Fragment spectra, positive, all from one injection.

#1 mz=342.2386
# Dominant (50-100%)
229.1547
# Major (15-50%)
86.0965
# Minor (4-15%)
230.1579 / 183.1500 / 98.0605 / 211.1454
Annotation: Likely diprotin A, CCC(C)C(N)C(=O)N1CCCC1C(=O)NC(C(=O)O)C(C)CC or a close isomer (C17H31N3O4, [M+H]+). (p = 0.90). It comes off at 151 s.
Peak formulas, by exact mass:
86.0965 = C5H12N+
98.0605 = C5H8NO+
183.1500 = C10H19N2O+
229.1547 = C11H21N2O3+

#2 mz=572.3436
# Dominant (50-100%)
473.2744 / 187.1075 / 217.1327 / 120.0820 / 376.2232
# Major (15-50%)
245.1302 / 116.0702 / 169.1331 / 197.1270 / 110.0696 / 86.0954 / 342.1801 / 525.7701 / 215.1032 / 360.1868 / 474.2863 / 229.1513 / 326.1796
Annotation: Tentative composition C30H46N5O6+. (p = 0.79). It comes off at 179 s.
Peak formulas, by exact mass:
116.0702 = C5H10NO2+
169.1331 = C9H17N2O+
187.1075 = C8H15N2O3+
197.1270 = C8H15N5O+•
215.1032 = C9H15N2O4+
217.1327 = C13H17N2O+
342.1801 = C19H24N3O3+
360.1868 = C14H26N5O6+
376.2232 = C20H30N3O4+
473.2744 = C25H37N4O5+ (loss of C5H9NO)

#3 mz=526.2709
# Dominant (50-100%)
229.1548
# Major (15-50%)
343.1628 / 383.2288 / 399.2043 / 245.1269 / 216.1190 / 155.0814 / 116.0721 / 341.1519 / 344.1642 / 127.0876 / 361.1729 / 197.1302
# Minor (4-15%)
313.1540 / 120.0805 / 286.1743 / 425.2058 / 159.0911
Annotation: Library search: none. No confident formula. Low-mass fragments fit 159.0911 C10H11N2+, 120.0805 C8H10N+. It comes off at 179 s.

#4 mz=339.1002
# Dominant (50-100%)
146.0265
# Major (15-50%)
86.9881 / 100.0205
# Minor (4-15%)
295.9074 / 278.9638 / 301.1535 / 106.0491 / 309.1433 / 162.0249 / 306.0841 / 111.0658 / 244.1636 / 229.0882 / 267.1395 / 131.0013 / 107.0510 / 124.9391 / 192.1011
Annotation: C15H19N2O5S+; most likely C15H18N2O5S as [M+H]+. No structure assigned. A better scan would help confirm this. (p = 0.70). It comes off at 176 s.
Peak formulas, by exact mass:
106.0491 = C3H8NO3+
146.0265 = C5H8NO2S+
192.1011 = C11H14NO2+
229.0882 = C11H17O3S+

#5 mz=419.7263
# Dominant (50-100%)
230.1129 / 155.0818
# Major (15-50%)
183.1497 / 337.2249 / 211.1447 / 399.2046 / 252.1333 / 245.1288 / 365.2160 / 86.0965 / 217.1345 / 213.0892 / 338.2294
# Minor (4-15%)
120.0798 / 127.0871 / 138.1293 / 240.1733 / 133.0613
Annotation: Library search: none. No confident formula. Low-mass fragments fit 127.0871 C6H11N2O+, 86.0965 C5H12N+. Commonly read as 86.0965 (leucine or isoleucine immonium), though other structures fit. It comes off at 158 s.

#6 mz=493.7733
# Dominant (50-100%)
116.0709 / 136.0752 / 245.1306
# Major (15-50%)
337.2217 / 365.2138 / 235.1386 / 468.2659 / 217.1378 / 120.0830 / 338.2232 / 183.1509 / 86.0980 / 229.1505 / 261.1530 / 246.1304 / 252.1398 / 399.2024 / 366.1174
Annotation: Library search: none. No confident formula. Low-mass fragments fit 116.0709 C5H10NO2+. It comes off at 189 s.

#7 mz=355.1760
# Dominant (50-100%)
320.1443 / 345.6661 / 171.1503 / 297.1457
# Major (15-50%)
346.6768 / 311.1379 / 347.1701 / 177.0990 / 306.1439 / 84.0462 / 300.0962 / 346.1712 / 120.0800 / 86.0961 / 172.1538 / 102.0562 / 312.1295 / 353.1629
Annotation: Tentative composition C19H23N4O3+. A better scan would help confirm this. Some main peaks are unassigned, so the spectrum may be mixed. It comes off at 174 s.

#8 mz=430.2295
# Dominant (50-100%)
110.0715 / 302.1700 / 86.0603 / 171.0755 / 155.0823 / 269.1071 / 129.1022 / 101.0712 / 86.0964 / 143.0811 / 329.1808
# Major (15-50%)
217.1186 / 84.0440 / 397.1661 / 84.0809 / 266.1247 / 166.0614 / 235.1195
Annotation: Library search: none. No confident formula. Low-mass fragments fit 143.0811 C6H11N2O2+, 101.0712 C4H9N2O+, 86.0964 C5H12N+, 86.0603 C4H8NO+, 84.0809 C5H10N+, 84.0440 C4H6NO+. Commonly read as 86.0964 (leucine or isoleucine immonium), 84.0809 (lysine or pipecolate immonium), 84.0440 (glutamate or glutamine fragment), though other structures fit. It comes off at 140 s.

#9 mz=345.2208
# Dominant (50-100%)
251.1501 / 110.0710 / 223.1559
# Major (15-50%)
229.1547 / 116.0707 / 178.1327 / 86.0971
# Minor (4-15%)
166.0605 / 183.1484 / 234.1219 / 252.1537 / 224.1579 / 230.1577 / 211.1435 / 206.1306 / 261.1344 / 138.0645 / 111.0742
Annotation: Likely magnesium adduct ion: MgC13H34N2O5Na+. (p = 0.51). It comes off at 164 s.

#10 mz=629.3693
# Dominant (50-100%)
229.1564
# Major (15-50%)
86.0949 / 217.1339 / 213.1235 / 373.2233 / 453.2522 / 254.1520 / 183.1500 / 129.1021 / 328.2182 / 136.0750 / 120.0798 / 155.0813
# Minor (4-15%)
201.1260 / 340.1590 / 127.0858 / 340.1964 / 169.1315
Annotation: Tentative composition C32H49N6O7+. A better scan would help confirm this. (p = 0.71). It comes off at 180 s.
Chance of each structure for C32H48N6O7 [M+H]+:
9% CCC(C)C(NC(=O)C1CCCN1C(=O)C(Cc1ccccc1)NC(=O)C1CCCN1C(=O)CN)C(=O)NC(C(=O)O)C(C)C
3% CCC(C)C(NC(=O)C(NC(=O)C1CCCN1C(=O)C(Cc1ccccc1)NC(=O)C1CCCN1C(=O)CN)C(C)C)C(=O)O
88% none of these
Peak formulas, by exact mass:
120.0798 = C8H10N+
127.0858 = C6H11N2O+
129.1021 = C6H13N2O+
136.0750 = C8H10NO+
155.0813 = C7H11N2O2+
183.1500 = C10H19N2O+
201.1260 = C12H15N3+•
213.1235 = C10H17N2O3+
217.1339 = C13H17N2O+
229.1564 = C14H19N3+•
328.2182 = C11H30N5O6+
340.1590 = C23H20N2O+•
340.1964 = C15H26N5O4+

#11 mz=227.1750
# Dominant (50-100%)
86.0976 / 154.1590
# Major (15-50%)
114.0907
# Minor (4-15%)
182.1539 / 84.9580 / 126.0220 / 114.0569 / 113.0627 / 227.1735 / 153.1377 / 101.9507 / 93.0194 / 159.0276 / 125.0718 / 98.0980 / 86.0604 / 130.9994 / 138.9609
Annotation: Composition C12H23N2O2+; not identified further. It comes off at 190 s.

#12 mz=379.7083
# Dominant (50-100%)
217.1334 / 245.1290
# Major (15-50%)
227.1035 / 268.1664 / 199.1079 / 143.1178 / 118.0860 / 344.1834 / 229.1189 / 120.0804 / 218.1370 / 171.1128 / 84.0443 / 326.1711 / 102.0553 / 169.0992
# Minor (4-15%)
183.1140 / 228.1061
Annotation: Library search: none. No confident formula. Low-mass fragments fit 120.0804 C8H10N+, 118.0860 C5H12NO2+, 102.0553 C4H8NO2+, 84.0443 C4H6NO+. Commonly read as 120.0804 (phenylalanine immonium), 84.0443 (glutamate or glutamine fragment), though other structures fit. It comes off at 166 s.

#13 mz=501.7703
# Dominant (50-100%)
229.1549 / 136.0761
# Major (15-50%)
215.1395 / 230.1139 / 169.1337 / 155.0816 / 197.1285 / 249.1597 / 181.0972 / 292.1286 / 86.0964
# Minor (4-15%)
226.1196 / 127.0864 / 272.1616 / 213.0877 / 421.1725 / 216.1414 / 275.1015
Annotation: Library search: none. No confident formula. Low-mass fragments fit 136.0761 C8H10NO+, 86.0964 C5H12N+. Commonly read as 136.0761 (tyrosine immonium), 86.0964 (leucine or isoleucine immonium), though other structures fit. It comes off at 162 s.

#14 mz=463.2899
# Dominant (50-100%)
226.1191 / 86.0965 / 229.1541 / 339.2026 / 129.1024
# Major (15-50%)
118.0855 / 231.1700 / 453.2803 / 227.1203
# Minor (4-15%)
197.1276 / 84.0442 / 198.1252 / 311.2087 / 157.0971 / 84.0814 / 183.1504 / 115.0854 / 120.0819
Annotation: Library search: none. No confident formula. Low-mass fragments fit 129.1024 C6H13N2O+, 118.0855 C5H12NO2+, 86.0965 C5H12N+, 84.0814 C5H10N+, 84.0442 C4H6NO+. Commonly read as 86.0965 (leucine or isoleucine immonium), though other structures fit. It comes off at 156 s.

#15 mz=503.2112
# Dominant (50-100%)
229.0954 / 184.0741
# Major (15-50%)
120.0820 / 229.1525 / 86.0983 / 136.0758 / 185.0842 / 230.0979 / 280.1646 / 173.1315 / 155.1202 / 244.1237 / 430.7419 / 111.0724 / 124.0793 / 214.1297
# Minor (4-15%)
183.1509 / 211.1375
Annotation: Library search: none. No confident formula. Low-mass fragments fit 136.0758 C8H10NO+. Commonly read as 136.0758 (tyrosine immonium), though other structures fit. It comes off at 176 s.

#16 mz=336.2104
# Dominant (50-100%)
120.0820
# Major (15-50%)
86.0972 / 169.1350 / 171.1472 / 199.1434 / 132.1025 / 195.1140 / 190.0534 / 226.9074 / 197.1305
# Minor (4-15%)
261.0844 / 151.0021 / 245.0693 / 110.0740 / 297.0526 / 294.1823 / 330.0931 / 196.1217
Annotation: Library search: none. No confident formula. Low-mass fragments fit 132.1025 C6H14NO2+, 86.0972 C5H12N+. Commonly read as 86.0972 (leucine or isoleucine immonium), though other structures fit. It comes off at 189 s.

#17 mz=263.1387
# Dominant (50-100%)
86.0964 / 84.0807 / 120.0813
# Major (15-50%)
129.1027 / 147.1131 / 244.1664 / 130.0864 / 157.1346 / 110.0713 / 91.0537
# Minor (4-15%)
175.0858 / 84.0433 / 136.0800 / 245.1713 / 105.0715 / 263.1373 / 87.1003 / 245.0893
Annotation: C14H19N2O3+; most likely C14H18N2O3 as [M+H]+. No structure assigned. A better scan would help confirm this. (p = 0.90). It comes off at 139 s.
Peak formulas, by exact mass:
84.0807 = C5H10N+
86.0964 = C5H12N+
91.0537 = C7H7+
120.0813 = C8H10N+
129.1027 = C6H13N2O+
130.0864 = C6H12NO2+
147.1131 = C6H15N2O2+
175.0858 = C10H11N2O+ (loss of C4H8O2)
263.1373 = C14H19N2O3+ (precursor)

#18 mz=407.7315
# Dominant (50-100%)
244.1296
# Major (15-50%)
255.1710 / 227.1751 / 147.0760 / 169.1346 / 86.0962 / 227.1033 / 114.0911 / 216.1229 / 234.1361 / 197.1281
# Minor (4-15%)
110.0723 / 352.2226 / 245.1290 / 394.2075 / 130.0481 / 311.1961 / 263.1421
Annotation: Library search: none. No confident formula. Low-mass fragments fit 147.0760 C5H11N2O3+, 86.0962 C5H12N+. Commonly read as 86.0962 (leucine or isoleucine immonium), though other structures fit. It comes off at 170 s.

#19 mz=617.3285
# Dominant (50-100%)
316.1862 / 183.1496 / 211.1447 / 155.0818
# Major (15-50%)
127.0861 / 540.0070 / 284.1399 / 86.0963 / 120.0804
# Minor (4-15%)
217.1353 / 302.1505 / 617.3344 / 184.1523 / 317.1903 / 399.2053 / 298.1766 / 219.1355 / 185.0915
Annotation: C30H45N6O8+; most likely C30H44N6O8 as [M+H]+. No structure assigned. Class: Polypeptides. (p = 0.80). It comes off at 159 s.
Chance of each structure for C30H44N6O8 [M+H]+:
8% CCC(C)C(NC(=O)C1CCCN1C(=O)C(Cc1ccccc1)NC(=O)C1CCCN1C(=O)CN)C(=O)NC(CO)C(=O)O (in silico)
5% CC(C)CC(NC(=O)C1CCCN1C(=O)C(Cc1ccccc1)NC(=O)C1CCCN1C(=O)CN)C(=O)NC(CO)C(=O)O (in silico)
87% none of these
Peak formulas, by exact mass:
86.0963 = C5H12N+
120.0804 = C8H10N+
127.0861 = C6H11N2O+
155.0818 = C7H11N2O2+
183.1496 = C10H19N2O+
185.0915 = C8H13N2O3+
211.1447 = C11H19N2O2+
219.1355 = C10H15N6+
284.1399 = C16H18N3O2+
298.1766 = C14H24N3O4+
302.1505 = C16H20N3O3+
316.1862 = C14H26N3O5+
399.2053 = C23H29NO5+•
617.3344 = C30H45N6O8+ (precursor)

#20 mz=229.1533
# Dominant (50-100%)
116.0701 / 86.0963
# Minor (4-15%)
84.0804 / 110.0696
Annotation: Tentatively H-Ile-Pro-OH, CCC(C)C(N)C(=O)N1CCCC1C(=O)O or a related isomer (C11H20N2O3, [M+H]+). Class: Carboxylic acids and derivatives. (p = 0.50). It comes off at 135 s.
Chance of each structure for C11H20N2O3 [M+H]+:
18% H-Ile-Pro-OH, CCC(C)C(N)C(=O)N1CCCC1C(=O)O
14% Leucylproline, CC(C)CC(N)C(=O)N1CCCC1C(=O)O
68% none of these
Peak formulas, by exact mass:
84.0804 = C5H10N+
86.0963 = C5H12N+
116.0701 = C5H10NO2+

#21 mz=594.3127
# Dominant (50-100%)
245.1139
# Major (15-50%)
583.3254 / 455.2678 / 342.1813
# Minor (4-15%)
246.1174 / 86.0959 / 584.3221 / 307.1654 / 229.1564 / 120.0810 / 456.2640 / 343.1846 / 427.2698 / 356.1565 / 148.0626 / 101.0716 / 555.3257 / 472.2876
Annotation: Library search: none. No confident formula. Low-mass fragments fit 120.0810 C8H10N+, 101.0716 C4H9N2O+, 86.0959 C5H12N+. It comes off at 169 s.

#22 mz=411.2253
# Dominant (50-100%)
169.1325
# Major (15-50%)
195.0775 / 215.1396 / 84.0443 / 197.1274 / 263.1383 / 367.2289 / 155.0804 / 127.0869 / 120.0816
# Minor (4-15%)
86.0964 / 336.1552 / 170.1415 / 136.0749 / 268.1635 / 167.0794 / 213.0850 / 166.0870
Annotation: Tentative composition C19H31N4O6+. A better scan would help confirm this. (p = 0.77). It comes off at 176 s.
Peak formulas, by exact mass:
84.0443 = C4H6NO+
86.0964 = C5H12N+
120.0816 = C8H10N+
127.0869 = C6H11N2O+
136.0749 = C8H10NO+
166.0870 = C9H12NO2+
169.1325 = C9H17N2O+
195.0775 = C9H11N2O3+
197.1274 = C10H17N2O2+
215.1396 = C10H19N2O3+
263.1383 = C14H19N2O3+
336.1552 = C16H22N3O5+ (loss of C3H9NO)

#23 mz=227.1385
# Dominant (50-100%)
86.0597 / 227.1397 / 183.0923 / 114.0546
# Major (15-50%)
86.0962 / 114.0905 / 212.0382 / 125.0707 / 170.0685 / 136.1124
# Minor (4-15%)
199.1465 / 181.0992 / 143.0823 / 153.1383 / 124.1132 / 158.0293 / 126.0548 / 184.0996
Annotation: Likely cyclo(L-Leu-L-4-Hyp), CC(C)CC1NC(=O)C2CC(O)CN2C1=O or a close isomer (C11H18N2O3, [M+H]+). Class: Carboxylic acids and derivatives. (p = 0.81). It comes off at 148 s.
Chance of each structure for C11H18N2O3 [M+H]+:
25% cyclo(L-Leu-L-4-Hyp), CC(C)CC1NC(=O)C2CC(O)CN2C1=O
13% CC(C)CC1NC(=O)C2C(O)CCN2C1=O
5% CCC(C)C1NC(=O)C2CC(O)CN2C1=O
57% none of these
Peak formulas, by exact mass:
86.0597 = C4H8NO+
86.0962 = C5H12N+
114.0546 = C5H8NO2+
114.0905 = C6H12NO+
125.0707 = C6H9N2O+
126.0548 = C6H8NO2+
136.1124 = C9H14N+ (loss of C2H5NO3)
143.0823 = C6H11N2O2+ (loss of C5H8O)
153.1383 = C9H17N2+ (loss of C2H2O3)
170.0685 = C7H10N2O3+•
227.1397 = C11H19N2O3+ (precursor)

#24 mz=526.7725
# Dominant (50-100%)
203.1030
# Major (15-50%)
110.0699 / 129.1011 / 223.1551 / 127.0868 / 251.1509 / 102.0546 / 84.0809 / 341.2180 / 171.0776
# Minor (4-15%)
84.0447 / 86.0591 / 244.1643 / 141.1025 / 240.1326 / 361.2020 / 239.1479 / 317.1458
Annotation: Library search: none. No confident formula. Low-mass fragments fit 141.1025 C7H13N2O+, 127.0868 C6H11N2O+, 102.0546 C4H8NO2+, 86.0591 C4H8NO+, 84.0809 C5H10N+, 84.0447 C4H6NO+. Commonly read as 84.0809 (lysine or pipecolate immonium), though other structures fit. It comes off at 133 s.

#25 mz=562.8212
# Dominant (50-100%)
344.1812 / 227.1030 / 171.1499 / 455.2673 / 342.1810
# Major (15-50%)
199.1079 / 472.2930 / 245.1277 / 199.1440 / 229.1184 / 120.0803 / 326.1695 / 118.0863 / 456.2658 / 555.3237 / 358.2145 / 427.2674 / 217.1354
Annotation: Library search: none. No confident formula. Low-mass fragments fit 171.1499 C9H19N2O+, 120.0803 C8H10N+, 118.0863 C5H12NO2+. Commonly read as 120.0803 (phenylalanine immonium), though other structures fit. It comes off at 184 s.

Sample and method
Species: Cellulosilyticum lentocellum
Acquired on: maXis
Method: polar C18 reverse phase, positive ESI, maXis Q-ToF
Extract: methanol
Time: 72 h anaerobic incubation
Material: bacterial culture
Strain: Lachnospiraceae sp. CC70A
Medium: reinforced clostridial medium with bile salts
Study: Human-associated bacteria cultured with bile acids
